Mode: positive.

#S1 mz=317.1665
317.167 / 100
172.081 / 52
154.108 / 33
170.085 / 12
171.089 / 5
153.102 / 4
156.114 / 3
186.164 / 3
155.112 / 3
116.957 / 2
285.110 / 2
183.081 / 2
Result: Small ions: 154.108 C6H12N5+, 153.102 C8H13N2O+. No confident formula. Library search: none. Retention 9.3 min.

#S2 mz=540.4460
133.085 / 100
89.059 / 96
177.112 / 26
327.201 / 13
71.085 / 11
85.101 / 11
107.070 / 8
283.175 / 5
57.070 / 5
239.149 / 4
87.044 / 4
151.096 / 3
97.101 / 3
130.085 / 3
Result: [M+NH4]+ of C28H58O8; a weak lead is CCCCCCCCCCCCCCOCCOCCOCCOCCOCCOCCOCCO or something close to it. Class: Organooxygen compounds. Retention 10.7 min.
Ranked candidates for C28H58O8 [M+NH4]+: CCCCCCCCCCCCCCOCCOCCOCCOCCOCCOCCOCCO (58%); other (42%)
Assigned peaks: 327.201: C14H31O8+; 283.175: C12H27O7+; 239.149: C10H23O6+; 107.070: C4H11O3+; 85.101: C6H13+; 71.085: C5H11+; 57.070: C4H9+

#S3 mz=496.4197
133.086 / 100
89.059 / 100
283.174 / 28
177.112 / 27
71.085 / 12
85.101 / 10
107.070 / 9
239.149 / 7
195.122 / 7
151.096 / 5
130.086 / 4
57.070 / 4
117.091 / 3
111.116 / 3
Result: Likely formula C26H54O7 ([M+NH4]+, ion C26H58NO7+). Retention 10.7 min.
Ranked candidates for C26H54O7 [M+NH4]+: 3,6,9,12,15,18-Hexaoxadotriacontan-1-ol, CCCCCCCCCCCCCCOCCOCCOCCOCCOCCOCCO (30%); CCCCCCCCCCCCC(C)OCCOCCOCCOCCOCCOCCO (in silico) (7%); other (63%)
Assigned peaks: 283.174: C12H27O7+; 239.149: C10H23O6+; 195.122: C8H19O5+; 151.096: C6H15O4+; 107.070: C4H11O3+; 85.101: C6H13+; 71.085: C5H11+; 57.070: C4H9+

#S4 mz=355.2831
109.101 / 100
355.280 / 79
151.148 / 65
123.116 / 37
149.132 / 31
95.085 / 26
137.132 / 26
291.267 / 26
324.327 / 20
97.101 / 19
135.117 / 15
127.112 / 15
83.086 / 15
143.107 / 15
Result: Neutral losses: CH2O2 + H2O to 291.267. Formula candidates: C21H39O4+ 0.82. Top candidate: [M+H]+ of C21H38O4. If C21H39O4+: fragments: 291.267 C20H35O+, 151.148 C11H19+, 149.132 C11H17+, 143.107 C8H15O2+, 137.132 C10H17+, 135.117 C10H15+, 127.112 C8H15O+, 123.116 C9H15+, 109.101 C8H13+, 97.101 C7H13+, 95.085 C7H11+, 83.086 C6H11+. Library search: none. Retention 9.5 min.

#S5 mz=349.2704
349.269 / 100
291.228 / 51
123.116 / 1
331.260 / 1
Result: Ion formula probably C20H38NaO3+. Retention 9.6 min.
Assigned peaks: 349.269: precursor; 291.228: C17H32NaO2+ loss of C3H6O

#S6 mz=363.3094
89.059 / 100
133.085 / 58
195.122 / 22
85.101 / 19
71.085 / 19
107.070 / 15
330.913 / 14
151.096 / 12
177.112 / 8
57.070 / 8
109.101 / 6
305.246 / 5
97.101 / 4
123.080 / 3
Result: [M+H]+ of C20H42O5; a weak lead is 3,6,9,12-Tetraoxatetracosan-1-ol, CCCCCCCCCCCCOCCOCCOCCOCCO or something close to it. Class: Organooxygen compounds. Retention 10.2 min.
Ranked candidates for C20H42O5 [M+H]+: 3,6,9,12-Tetraoxatetracosan-1-ol, CCCCCCCCCCCCOCCOCCOCCOCCO (64%); other (36%)
Assigned peaks: 195.122: C8H19O5+ loss of C12H24; 151.096: C6H15O4+; 109.101: C8H13+; 107.070: C4H11O3+; 85.101: C6H13+; 71.085: C5H11+; 57.070: C4H9+

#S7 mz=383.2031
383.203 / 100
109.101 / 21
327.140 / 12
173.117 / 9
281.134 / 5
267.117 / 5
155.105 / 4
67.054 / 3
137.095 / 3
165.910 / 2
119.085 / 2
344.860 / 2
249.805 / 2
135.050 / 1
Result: Tentatively Tributyl citrate, CCCCOC(=O)CC(O)(CC(=O)OCCCC)C(=O)OCCCC (C18H32O7, [M+Na]+). This scan alone may not settle the call. Retention 9.7 min.
Ranked candidates for C18H32O7 [M+Na]+: Tributyl citrate, CCCCOC(=O)CC(O)(CC(=O)OCCCC)C(=O)OCCCC (67%); tris(2-methylpropyl) 2-hydroxypropane-1,2,3-tricarboxylate, CC(C)COC(=O)CC(O)(CC(=O)OCC(C)C)C(=O)OCC(C)C (9%); dibutyl 2-(1-butylperoxyethenyl)-2-hydroxybutanedioate, C=C(OOCCCC)C(O)(CC(=O)OCCCC)C(=O)OCCCC (4%); other (20%)
Assigned peaks: 383.203: precursor; 327.140: C14H24NaO7+ loss of C4H8; 173.117: C9H17O3+; 155.105: C9H15O2+; 137.095: C9H13O+; 119.085: C9H11+; 109.101: C8H13+; 67.054: C5H7+

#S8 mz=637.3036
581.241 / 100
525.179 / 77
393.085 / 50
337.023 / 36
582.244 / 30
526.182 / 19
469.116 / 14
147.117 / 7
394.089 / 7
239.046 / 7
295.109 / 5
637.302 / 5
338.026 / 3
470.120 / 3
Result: Ion formula probably C33H51O8P2+. Retention 10.5 min.
Ranked candidates for C33H50O8P2 [M+H]+: CC(C)(C)c1ccc(OP2(=O)OCC3(CO2)COP(=O)(Oc2ccc(C(C)(C)C)cc2C(C)(C)C)OC3)c(C(C)(C)C)c1 (47%); other (53%)
Assigned peaks: 637.302: precursor; 581.241: C29H43O8P2+ loss of C4H8; 525.179: C25H35O8P2+ loss of C8H16; 469.116: C21H27O8P2+ loss of C12H24; 393.085: C15H23O8P2+; 337.023: C11H15O8P2+; 295.109: C15H20O4P+; 239.046: C11H12O4P+; 147.117: C11H15+

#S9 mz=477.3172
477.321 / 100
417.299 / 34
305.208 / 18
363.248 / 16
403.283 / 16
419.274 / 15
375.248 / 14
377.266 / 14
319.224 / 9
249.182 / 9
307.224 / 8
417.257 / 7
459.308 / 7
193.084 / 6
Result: Formula candidates: C26H46NaO6+ 0.23. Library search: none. Retention 9.4 min.

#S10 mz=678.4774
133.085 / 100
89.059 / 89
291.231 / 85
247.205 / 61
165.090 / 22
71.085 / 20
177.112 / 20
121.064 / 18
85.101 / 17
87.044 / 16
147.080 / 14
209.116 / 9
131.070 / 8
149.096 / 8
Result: [M+NH4]+ of C35H64O11; a weak lead is CCCCCCCCCc1ccc(OCCOCCOCCOCCOCCOCCOCCOCCOCCOCCO)cc1 or something close to it. Retention 9.9 min.
Ranked candidates for C35H64O11 [M+NH4]+: CCCCCCCCCc1ccc(OCCOCCOCCOCCOCCOCCOCCOCCOCCOCCO)cc1 (18%); CCCCCCC(C)(C)c1ccc(OCCOCCOCCOCCOCCOCCOCCOCCOCCOCCO)cc1 (14%); CC(C)CC(C)CC(C)c1ccc(OCCOCCOCCOCCOCCOCCOCCOCCOCCOCCO)cc1 (6%); other (62%)
Assigned peaks: 291.231: C19H31O2+; 247.205: C17H27O+; 209.116: C12H17O3+; 177.112: C8H17O4+; 165.090: C10H13O2+; 149.096: C10H13O+; 147.080: C10H11O+; 133.085: C6H13O3+; 131.070: C6H11O3+; 121.064: C8H9O+; 89.059: C4H9O2+; 87.044: C4H7O2+; 85.101: C6H13+; 71.085: C5H11+

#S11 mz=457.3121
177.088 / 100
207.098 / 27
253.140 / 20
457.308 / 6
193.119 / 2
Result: No confident formula. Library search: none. Retention 10.2 min.

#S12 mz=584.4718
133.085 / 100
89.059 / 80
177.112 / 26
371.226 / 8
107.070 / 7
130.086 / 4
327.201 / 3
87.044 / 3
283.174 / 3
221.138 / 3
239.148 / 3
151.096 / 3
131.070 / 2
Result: [M+NH4]+ of C30H62O9; a weak lead is CCCCCCCCCCCCCCOCCOCCOCCOCCOCCOCCOCCOCCO or something close to it. Retention 10.6 min.
Ranked candidates for C30H62O9 [M+NH4]+: CCCCCCCCCCCCCCOCCOCCOCCOCCOCCOCCOCCOCCO (60%); other (40%)
Assigned peaks: 371.226: C16H35O9+; 177.112: C8H17O4+; 133.085: C6H13O3+; 107.070: C4H11O3+; 89.059: C4H9O2+

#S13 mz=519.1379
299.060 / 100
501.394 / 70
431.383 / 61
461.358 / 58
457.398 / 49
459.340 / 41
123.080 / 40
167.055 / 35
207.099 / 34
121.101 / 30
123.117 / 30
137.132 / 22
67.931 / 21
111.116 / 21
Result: Likely siloxane background ion. This scan alone may not settle the call. Retention 10.7 min.

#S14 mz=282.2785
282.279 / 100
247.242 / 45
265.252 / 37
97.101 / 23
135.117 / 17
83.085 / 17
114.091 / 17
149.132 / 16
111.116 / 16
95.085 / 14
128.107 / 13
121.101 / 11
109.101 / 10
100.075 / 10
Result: A weak lead: FA 18:1 amide, C18H35NO, [M+H]+. Retention 10.6 min.
Assigned peaks: 282.279: precursor; 265.252: C18H33O+ loss of NH3; 247.242: C18H31+ loss of H2O + NH3; 149.132: C11H17+ loss of C7H19NO; 135.117: C10H15+ loss of C8H21NO; 128.107: C7H14NO+ loss of C11H22; 121.101: C9H13+ loss of C9H23NO; 114.091: C6H12NO+ loss of C12H24; 111.116: C8H15+ loss of C10H21NO; 109.101: C8H13+ loss of C10H23NO; 100.075: C5H10NO+ loss of C13H26; 97.101: C7H13+ loss of C11H23NO; 95.085: C7H11+ loss of C11H25NO; 83.085: C6H11+ loss of C12H25NO

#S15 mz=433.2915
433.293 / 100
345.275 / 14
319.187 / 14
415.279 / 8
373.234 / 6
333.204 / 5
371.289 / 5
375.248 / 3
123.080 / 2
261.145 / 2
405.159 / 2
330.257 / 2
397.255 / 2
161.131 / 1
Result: Likely formula C24H42O5 ([M+Na]+, ion C24H42NaO5+). Retention 9.4 min.
Assigned peaks: 433.293: precursor; 415.279: C24H40NaO4+ loss of H2O; 375.248: C21H36NaO4+ loss of C3H6O; 373.234: C21H34NaO4+ loss of C3H8O; 345.275: C21H38NaO2+ loss of C3H4O3; 319.187: C17H28NaO4+ loss of C7H14O; 261.145: C14H22NaO3+ loss of C10H20O2; 123.080: C8H11O+

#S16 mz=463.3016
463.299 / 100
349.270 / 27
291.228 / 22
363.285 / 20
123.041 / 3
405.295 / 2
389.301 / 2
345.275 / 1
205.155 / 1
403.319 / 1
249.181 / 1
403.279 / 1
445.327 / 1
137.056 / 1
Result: Formula candidates: C25H44NaO6+ 0.19. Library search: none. Retention 10.0 min.

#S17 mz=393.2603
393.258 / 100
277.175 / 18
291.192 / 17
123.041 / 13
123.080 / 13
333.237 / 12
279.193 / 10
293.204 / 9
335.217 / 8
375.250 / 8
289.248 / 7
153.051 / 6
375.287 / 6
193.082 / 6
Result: Likely formula C21H38O5 ([M+Na]+, ion C21H38NaO5+). Retention 9.5 min.
Assigned peaks: 393.258: precursor; 375.250: C21H36NaO4+ loss of H2O; 291.192: C16H28NaO3+ loss of C5H10O2; 277.175: C15H26NaO3+ loss of C6H12O2; 193.082: C9H14NaO3+; 123.080: C8H11O+; 123.041: C5H8NaO2+

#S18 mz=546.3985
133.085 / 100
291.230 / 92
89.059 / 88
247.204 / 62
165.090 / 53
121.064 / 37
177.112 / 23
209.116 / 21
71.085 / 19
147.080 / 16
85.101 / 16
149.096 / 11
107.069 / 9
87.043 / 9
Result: [M+NH4]+ of C29H52O8; a weak lead is CCCCCCCCCc1ccc(OCCOCCOCCOCCOCCOCCOCCO)cc1 or something close to it. Retention 9.9 min.
Ranked candidates for C29H52O8 [M+NH4]+: CCCCCCCCCc1ccc(OCCOCCOCCOCCOCCOCCOCCO)cc1 (22%); CCCCCCC(C)(C)c1ccc(OCCOCCOCCOCCOCCOCCOCCO)cc1 (18%); other (60%)
Assigned peaks: 291.230: C19H31O2+; 247.204: C17H27O+; 209.116: C12H17O3+; 165.090: C10H13O2+; 149.096: C10H13O+; 147.080: C10H11O+; 121.064: C8H9O+; 107.069: C4H11O3+; 87.043: C4H7O2+; 85.101: C6H13+; 71.085: C5H11+

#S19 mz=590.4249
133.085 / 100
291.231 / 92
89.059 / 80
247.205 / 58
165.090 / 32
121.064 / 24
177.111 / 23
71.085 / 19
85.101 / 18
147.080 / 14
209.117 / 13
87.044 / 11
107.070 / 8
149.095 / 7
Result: [M+NH4]+ of C31H56O9; a weak lead is CCCCCCCCCc1ccc(OCCOCCOCCOCCOCCOCCOCCOCCO)cc1 or something close to it. Retention 9.9 min.
Ranked candidates for C31H56O9 [M+NH4]+: CCCCCCCCCc1ccc(OCCOCCOCCOCCOCCOCCOCCOCCO)cc1 (30%); CCCCCCC(C)(C)c1ccc(OCCOCCOCCOCCOCCOCCOCCOCCO)cc1 (20%); other (50%)
Assigned peaks: 291.231: C19H31O2+; 247.205: C17H27O+; 209.117: C12H17O3+; 165.090: C10H13O2+; 149.095: C10H13O+; 147.080: C10H11O+; 121.064: C8H9O+; 107.070: C4H11O3+; 87.044: C4H7O2+; 85.101: C6H13+; 71.085: C5H11+

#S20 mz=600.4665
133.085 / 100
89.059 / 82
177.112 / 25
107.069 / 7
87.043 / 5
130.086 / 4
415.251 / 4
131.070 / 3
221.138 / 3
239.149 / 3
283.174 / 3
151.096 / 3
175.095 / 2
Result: Likely Polidocanol, CCCCCCCCCCCCOCCOCCOCCOCCOCCOCCOCCOCCOCCO or a close isomer (C30H62O10, [M+NH4]+). Retention 10.0 min.
Ranked candidates for C30H62O10 [M+NH4]+: Polidocanol, CCCCCCCCCCCCOCCOCCOCCOCCOCCOCCOCCOCCOCCO (86%); other (14%)
Assigned peaks: 177.112: C8H17O4+; 133.085: C6H13O3+; 107.069: C4H11O3+; 89.059: C4H9O2+; 87.043: C4H7O2+

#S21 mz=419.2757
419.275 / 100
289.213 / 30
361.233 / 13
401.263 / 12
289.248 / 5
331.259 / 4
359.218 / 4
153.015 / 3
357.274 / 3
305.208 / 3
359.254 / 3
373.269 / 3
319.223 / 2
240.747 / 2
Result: Likely formula C23H40O5 ([M+Na]+, ion C23H40NaO5+). Retention 9.4 min.
Assigned peaks: 419.275: precursor; 401.263: C23H38NaO4+ loss of H2O; 373.269: C22H38NaO3+ loss of CH2O2; 361.233: C20H34NaO4+ loss of C3H6O; 359.254: C21H36NaO3+ loss of C2H4O2; 359.218: C20H32NaO4+ loss of C3H8O; 357.274: C22H38NaO2+ loss of CH2O3; 331.259: C20H36NaO2+ loss of C3H4O3; 319.223: C18H32NaO3+ loss of C5H8O2; 305.208: C17H30NaO3+ loss of C6H10O2; 289.248: C18H34NaO+ loss of C5H6O4; 289.213: C17H30NaO2+ loss of C6H10O3; 153.015: C5H6NaO4+

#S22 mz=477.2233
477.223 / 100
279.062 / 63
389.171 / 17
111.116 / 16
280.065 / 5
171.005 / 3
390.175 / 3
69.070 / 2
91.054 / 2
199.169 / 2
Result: [M+Na]+ of C27H34O6; a weak lead is CC(C)C(=O)OCC(C)(C)C(OC(=O)c1ccccc1C(=O)OCc1ccccc1)C(C)C or something close to it. Class: Benzene and substituted derivatives. Retention 10.4 min.
Ranked candidates for C27H34O6 [M+Na]+: CC(C)C(=O)OCC(C)(C)C(OC(=O)c1ccccc1C(=O)OCc1ccccc1)C(C)C (56%); CCCC(=O)OCC(C)(C)C(OC(=O)c1ccccc1C(=O)OCc1ccccc1)C(C)C (8%); CC(C)C(=O)OC(C(C)C)C(C)(C)COC(=O)c1ccccc1C(=O)OCc1ccccc1 (in silico) (3%); other (33%)
Assigned peaks: 477.223: precursor; 389.171: C23H26NaO4+ loss of C4H8O2; 279.062: C15H12NaO4+ loss of C12H22O2; 111.116: C8H15+

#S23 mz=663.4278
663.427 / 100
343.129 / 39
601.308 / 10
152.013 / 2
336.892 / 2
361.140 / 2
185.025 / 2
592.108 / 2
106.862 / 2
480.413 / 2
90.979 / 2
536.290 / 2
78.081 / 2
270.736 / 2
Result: Ion formula probably C32H64NaO12+. Another ion of the same compound would help confirm this. Retention 9.2 min.

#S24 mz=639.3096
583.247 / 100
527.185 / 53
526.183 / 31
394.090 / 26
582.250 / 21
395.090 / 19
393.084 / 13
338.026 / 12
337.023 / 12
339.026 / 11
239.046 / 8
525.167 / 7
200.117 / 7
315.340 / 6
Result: Ion formula probably C33H51O8P2+. What was isolated is the M+2 isotope of that ion. Retention 10.5 min.

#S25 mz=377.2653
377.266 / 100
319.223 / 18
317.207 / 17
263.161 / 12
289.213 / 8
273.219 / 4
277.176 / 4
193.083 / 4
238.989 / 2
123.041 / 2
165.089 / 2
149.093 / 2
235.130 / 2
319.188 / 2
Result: Likely formula C21H38O4 ([M+Na]+, ion C21H38NaO4+). Retention 9.2 min.
Assigned peaks: 377.266: precursor; 319.223: C18H32NaO3+ loss of C3H6O; 317.207: C18H30NaO3+ loss of C3H8O; 289.213: C17H30NaO2+ loss of C4H8O2; 277.176: C15H26NaO3+ loss of C6H12O; 273.219: C17H30NaO+ loss of C4H8O3; 263.161: C14H24NaO3+ loss of C7H14O; 235.130: C12H20NaO3+ loss of C9H18O; 193.083: C9H14NaO3+ loss of C12H24O; 165.089: C8H14NaO2+; 149.093: C8H14NaO+; 123.041: C5H8NaO2+

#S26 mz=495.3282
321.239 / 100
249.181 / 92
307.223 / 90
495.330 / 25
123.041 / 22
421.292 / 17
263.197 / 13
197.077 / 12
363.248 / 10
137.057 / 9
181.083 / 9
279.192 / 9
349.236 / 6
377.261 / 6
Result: Ion formula probably C26H48NaO7+. Another ion of the same compound would help confirm this. Retention 9.3 min.
Assigned peaks: 495.330: precursor; 363.248: C20H36NaO4+ loss of C6H12O3; 321.239: C18H34NaO3+ loss of C8H14O4; 307.223: C17H32NaO3+ loss of C9H16O4; 279.192: C15H28NaO3+; 263.197: C15H28NaO2+; 249.181: C14H26NaO2+; 197.077: C8H14NaO4+; 181.083: C8H14NaO3+; 137.057: C6H10NaO2+; 123.041: C5H8NaO2+

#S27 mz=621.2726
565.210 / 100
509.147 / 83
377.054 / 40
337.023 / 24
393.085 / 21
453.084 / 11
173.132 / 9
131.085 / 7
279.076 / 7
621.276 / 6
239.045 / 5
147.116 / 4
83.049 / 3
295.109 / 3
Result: Neutral losses: C4H8 to 565.210. Small ions: 173.132 C13H17+, 131.085 C10H11+. Formula candidates: C33H41N4O6S+ 0.13. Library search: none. Retention 9.7 min.

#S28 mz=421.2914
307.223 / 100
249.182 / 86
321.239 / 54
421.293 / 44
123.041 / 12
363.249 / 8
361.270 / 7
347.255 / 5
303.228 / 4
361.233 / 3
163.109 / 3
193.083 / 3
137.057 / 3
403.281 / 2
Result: Likely formula C23H42O5 ([M+Na]+, ion C23H42NaO5+). Retention 9.3 min.
Assigned peaks: 421.293: precursor; 363.249: C20H36NaO4+ loss of C3H6O; 361.270: C21H38NaO3+ loss of C2H4O2; 347.255: C20H36NaO3+ loss of C3H6O2; 321.239: C18H34NaO3+ loss of C5H8O2; 307.223: C17H32NaO3+ loss of C6H10O2; 249.182: C14H26NaO2+ loss of C9H16O3; 123.041: C5H8NaO2+

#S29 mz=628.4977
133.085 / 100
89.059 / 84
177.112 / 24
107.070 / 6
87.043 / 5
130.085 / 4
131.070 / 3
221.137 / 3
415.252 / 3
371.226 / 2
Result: Likely formula C32H66O10 ([M+NH4]+, ion C32H70NO10+). Class: Organooxygen compounds. Retention 10.6 min.
Ranked candidates for C32H66O10 [M+NH4]+: CCCCCCCCCCCCCCOCCOCCOCCOCCOCCOCCOCCOCCOCCO (46%); other (54%)
Assigned peaks: 177.112: C8H17O4+; 133.085: C6H13O3+; 107.070: C4H11O3+; 89.059: C4H9O2+; 87.043: C4H7O2+

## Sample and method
Instrument: LTQ Orbitrap Elite
Material: sea spray aerosol on filter
Run type: standard
Dataset: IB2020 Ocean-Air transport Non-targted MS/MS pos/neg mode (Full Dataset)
